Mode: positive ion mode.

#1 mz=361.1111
peak 129.018 20 = C5H5O4+; peak 164.034 9; peak 185.081 8 = C9H13O4+; peak 275.111 13 = C10H20NaO7+; peak 317.121 63 = C12H22NaO8+; peak 317.155 3; peak 361.111 100 = C13H22NaO10+ (precursor)
Annotation: Likely formula C13H22O10 ([M+Na]+, ion C13H22NaO10+). A better scan would help confirm this. RT = 1.1 min

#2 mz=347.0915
peak 110.060 5 = C6H8NO+; peak 122.027 7 = C3H8NO2S+; peak 138.055 50 = C7H8NO2+; peak 142.033 11 = C6H8NOS+; peak 166.050 59 = C8H8NO3+; peak 170.027 100 = C7H8NO2S+; peak 194.045 6 = C9H8NO4+; peak 196.043 71 = C9H10NO2S+;
peak 198.022 23 = C8H8NO3S+; peak 210.022 62 = C9H8NO3S+; peak 226.073 7; peak 242.047 70 = C10H12NO4S+
Annotation: Likely formula C13H18N2O7S ([M+H]+, ion C13H19N2O7S+). RT = 1.1 min

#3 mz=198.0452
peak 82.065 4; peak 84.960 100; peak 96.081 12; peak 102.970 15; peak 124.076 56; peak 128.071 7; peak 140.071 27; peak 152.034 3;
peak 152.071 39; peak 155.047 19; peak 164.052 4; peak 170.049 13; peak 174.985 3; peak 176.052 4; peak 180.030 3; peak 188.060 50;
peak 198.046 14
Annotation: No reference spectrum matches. Formula: undetermined. RT = 1.1 min

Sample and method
Sample origin: Zea mays
Acquired on: Q-Exactive
Preparation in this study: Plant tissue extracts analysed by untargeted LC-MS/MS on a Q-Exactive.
Time: time point T4
Treatment: uninoculated control
Material: root
Study: Corn Time Laps II
